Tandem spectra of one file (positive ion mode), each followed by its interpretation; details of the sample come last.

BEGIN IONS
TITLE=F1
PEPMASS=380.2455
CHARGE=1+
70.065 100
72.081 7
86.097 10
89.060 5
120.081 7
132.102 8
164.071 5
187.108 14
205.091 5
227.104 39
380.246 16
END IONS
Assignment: Small ions: 132.102 C6H14NO2+, 120.081 C8H10N+, 86.097 C5H12N+, 72.081 C4H10N+, 70.065 C4H8N+. Formula: undetermined. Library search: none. Retention time: 155 s.

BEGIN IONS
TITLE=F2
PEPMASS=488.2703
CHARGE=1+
59.050 5 C3H7O+
86.096 7
87.044 12 C4H7O2+
89.060 20 C4H9O2+
103.039 100 C4H7O3+
103.075 9 C5H11O2+
131.070 5 C6H11O3+
133.086 13
147.065 15 C6H11O4+
191.092 8 C8H15O5+
207.123 5 C9H19O5+
235.118 10 C10H19O6+
397.208 5 C17H33O10+
429.170 8
430.174 7
443.213 4 C18H35O12+
488.272 8 C20H42NO12+ precursor
END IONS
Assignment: Ion C20H42NO12+, likely [M+NH4]+ of C20H38O12; structure open. Likely class: Carboxylic acids and derivatives. (p = 0.88). Retention time: 153 s.
Ranked candidates for C20H38O12 [M+NH4]+: CCOC(=O)COCCOCCOCCOCCOCCOCCOCCOCC(=O)O (in silico): 0.15; COC(=O)CCOCCOCCOCCOCCOCCOCCOCCOCC(=O)O: 0.13; COC(=O)COCCOCCOCCOCCOCCOCCOCCOCC(=O)OC: 0.04; CC(=O)OCCOCCOCCOCCOCCOCCOCCOCCOCC(=O)O: 0.03; not listed: 0.65

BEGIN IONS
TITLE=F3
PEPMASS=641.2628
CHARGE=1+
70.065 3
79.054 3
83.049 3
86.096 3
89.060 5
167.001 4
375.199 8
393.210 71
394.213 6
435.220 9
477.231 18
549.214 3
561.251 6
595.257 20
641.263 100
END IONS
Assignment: Mass differences fit CH2O2 to 595.257. Small ions: 89.060 C4H9O2+. Formula candidates: C32H41N4O8S+ (97% of fragment height). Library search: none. Retention time: 160 s.

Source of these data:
Source: Homo sapiens
Instrument: Q Exactive
Study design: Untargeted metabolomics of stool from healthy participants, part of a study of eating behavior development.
Clinical group: healthy
Extract: ethanol-water (9:1)
Method: C18 RP-UHPLC, Q Exactive, positive mode
Material: stool
Study: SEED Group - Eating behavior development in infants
